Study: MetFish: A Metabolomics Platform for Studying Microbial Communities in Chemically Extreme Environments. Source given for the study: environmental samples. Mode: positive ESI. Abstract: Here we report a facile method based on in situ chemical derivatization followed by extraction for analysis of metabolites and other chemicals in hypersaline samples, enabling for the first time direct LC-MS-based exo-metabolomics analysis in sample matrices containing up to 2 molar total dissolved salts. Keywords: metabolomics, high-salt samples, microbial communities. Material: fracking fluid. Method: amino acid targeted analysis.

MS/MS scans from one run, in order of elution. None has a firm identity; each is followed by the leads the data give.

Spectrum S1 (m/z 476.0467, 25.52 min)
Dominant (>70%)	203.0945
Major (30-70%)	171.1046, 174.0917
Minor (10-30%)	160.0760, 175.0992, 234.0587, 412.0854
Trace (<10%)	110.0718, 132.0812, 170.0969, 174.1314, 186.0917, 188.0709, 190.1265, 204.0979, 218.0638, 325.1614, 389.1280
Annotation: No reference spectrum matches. No confident formula. Small ions: 132.0812 C9H10N+, 110.0718 C5H8N3+.

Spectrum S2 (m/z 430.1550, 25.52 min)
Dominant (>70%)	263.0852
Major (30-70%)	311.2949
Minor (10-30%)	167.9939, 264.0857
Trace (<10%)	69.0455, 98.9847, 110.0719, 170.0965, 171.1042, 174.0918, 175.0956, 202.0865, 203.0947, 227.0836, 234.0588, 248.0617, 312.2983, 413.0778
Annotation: Tentative composition C21H30Cl2NO4+. Another ion of the same compound would help confirm this. Estimated probability 0.70.
Annotated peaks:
- 98.9847 CH4ClO3+
- 227.0836 C12H16ClO2+
- 263.0852 C15H16ClO2+

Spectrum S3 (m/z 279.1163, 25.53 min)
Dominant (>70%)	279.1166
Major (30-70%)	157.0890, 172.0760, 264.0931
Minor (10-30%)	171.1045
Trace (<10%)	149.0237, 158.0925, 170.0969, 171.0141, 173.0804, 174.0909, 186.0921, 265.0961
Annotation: [M+H]+ of C14H18N2O2S; a weak lead is 5-(dimethylamino)-N,N-dimethylnaphthalene-1-sulfonamide, CN(C)c1cccc2c(S(=O)(=O)N(C)C)cccc12 or something close to it. Estimated probability 0.51.
Possible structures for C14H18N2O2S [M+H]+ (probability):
- 5-(dimethylamino)-N,N-dimethylnaphthalene-1-sulfonamide, CN(C)c1cccc2c(S(=O)(=O)N(C)C)cccc12: 0.18
- 5-(dimethylamino)-N-ethylnaphthalene-1-sulfonamide, CCNS(=O)(=O)c1cccc2c(N(C)C)cccc12: 0.18
- other: 0.64
Annotated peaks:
- 157.0890 C11H11N+•
- 172.0760 C11H10NO+
- 186.0921 C12H12NO+
- 264.0931 C13H16N2O2S+•
- 279.1166 C14H19N2O2S+ (precursor)

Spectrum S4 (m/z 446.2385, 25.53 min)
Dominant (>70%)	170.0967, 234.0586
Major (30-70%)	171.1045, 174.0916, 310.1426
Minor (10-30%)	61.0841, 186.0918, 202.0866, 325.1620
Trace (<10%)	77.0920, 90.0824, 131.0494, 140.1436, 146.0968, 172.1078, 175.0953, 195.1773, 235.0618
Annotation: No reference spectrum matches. No confident formula. Small ions: 146.0968 C10H12N+, 140.1436 C9H18N+.

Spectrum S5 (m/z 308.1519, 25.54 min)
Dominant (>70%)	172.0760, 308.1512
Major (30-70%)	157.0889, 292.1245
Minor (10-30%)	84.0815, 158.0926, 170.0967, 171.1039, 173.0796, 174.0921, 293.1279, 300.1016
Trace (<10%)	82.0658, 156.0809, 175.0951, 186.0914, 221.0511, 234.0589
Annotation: Tentative composition C16H23N2O2S+. What was isolated is the M+1 isotope of that ion. Estimated probability 0.58.

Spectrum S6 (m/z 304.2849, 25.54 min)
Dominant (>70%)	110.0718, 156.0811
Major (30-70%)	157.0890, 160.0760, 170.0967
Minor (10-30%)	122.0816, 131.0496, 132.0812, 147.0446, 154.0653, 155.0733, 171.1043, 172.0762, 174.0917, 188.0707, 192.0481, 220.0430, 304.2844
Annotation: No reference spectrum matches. No confident formula. Small ions: 122.0816 C4H12NO3+.

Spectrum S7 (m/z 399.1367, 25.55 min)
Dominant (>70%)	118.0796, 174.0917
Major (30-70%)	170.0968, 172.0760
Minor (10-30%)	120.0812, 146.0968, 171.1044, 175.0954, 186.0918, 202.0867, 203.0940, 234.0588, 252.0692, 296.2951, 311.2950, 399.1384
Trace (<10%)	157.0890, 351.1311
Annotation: Tentatively CN(C)c1cccc2c(S(=O)(=O)NC(Cc3ccccc3)C(=O)O)cccc12 (C21H22N2O4S, [M+H]+). Estimated probability 0.52.
Possible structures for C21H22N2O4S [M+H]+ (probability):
- CN(C)c1cccc2c(S(=O)(=O)NC(Cc3ccccc3)C(=O)O)cccc12: 0.52
- other: 0.48
Annotated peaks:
- 146.0968 C10H12N+
- 172.0760 C11H10NO+
- 186.0918 C12H12NO+
- 202.0867 C12H12NO2+
- 234.0588 C12H12NO2S+
- 399.1384 C21H23N2O4S+ (precursor)

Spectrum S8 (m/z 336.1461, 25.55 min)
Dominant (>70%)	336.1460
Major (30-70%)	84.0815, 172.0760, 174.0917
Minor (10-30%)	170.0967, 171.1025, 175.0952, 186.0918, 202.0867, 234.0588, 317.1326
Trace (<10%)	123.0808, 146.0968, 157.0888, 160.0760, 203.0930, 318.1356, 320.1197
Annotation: Probably not a sample metabolite as such: calcium adduct ion, CaC14H27NO4Na+. Estimated probability 0.65.

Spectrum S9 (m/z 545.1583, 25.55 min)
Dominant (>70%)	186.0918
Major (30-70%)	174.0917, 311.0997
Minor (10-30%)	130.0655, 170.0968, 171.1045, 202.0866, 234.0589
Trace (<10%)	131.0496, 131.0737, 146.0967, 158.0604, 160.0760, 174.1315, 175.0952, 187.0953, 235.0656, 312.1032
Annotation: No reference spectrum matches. No confident formula. Small ions: 146.0967 C10H12N+, 130.0655 C9H8N+.

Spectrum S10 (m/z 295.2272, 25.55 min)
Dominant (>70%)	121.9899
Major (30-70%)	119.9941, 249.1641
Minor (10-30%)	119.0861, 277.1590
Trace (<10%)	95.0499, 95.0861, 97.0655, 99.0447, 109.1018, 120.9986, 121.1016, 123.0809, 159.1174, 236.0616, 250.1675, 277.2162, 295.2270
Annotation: Tentative composition C18H31O3+. Some main peaks are unassigned, so the spectrum may be mixed.

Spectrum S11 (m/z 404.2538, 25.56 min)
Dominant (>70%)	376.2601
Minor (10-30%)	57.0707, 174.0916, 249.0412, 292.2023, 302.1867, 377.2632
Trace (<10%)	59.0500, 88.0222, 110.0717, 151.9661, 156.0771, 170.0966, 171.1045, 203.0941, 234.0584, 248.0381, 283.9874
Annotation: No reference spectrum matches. Candidate ion formulas, none certain: C22H34N3O4+ (68% of fragment height). Neutral losses: CO to 376.2601. Small ions: 110.0717 C5H8N3+, 59.0500 C3H7O+, 57.0707 C4H9+.

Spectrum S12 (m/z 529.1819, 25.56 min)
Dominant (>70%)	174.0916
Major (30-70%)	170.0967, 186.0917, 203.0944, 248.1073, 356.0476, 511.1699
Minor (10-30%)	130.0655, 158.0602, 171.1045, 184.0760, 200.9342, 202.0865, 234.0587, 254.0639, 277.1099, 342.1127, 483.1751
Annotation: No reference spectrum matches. No confident formula. Small ions: 130.0655 C9H8N+. Commonly read as 130.0655 (indole methylene), though other structures fit.

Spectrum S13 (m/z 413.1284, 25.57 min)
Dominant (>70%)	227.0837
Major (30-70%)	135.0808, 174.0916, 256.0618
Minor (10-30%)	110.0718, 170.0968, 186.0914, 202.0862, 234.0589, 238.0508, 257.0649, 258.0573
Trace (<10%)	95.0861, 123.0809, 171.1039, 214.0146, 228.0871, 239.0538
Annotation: Likely Bisphenol A bis(3-chloro-2-hydroxypropyl) ether, CC(C)(c1ccc(OCC(O)CCl)cc1)c1ccc(OCC(O)CCl)cc1 or a close isomer (C21H26Cl2O4, [M+H]+).

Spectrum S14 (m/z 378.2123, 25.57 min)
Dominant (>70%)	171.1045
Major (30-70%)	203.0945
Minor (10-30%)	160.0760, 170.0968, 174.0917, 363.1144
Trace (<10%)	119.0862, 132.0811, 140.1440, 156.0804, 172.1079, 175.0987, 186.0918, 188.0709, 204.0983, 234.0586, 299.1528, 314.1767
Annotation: Tentative composition C17H32NO8+. A better scan would help confirm this. Estimated probability 0.75.
Annotated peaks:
- 119.0862 C9H11+
- 160.0760 C10H10NO+
- 203.0945 C12H13NO2+•

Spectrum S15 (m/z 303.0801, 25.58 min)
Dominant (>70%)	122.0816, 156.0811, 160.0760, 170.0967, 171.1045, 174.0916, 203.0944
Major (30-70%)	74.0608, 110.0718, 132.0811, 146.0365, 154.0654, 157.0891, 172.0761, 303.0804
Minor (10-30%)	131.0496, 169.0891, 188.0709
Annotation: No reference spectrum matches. Candidate ion formulas, none certain: C15H15N2O3S+ (94% of fragment height). The first would be C15H14N2O3S as [M+H]+. Under C15H15N2O3S+: fragment formulas: 188.0709 C11H10NO2+, 172.0761 C11H10NO+, 160.0760 C10H10NO+, 156.0811 C11H10N+, 154.0654 C11H8N+, 132.0811 C9H10N+, 131.0496 C9H7O+, 74.0608 C3H8NO+.
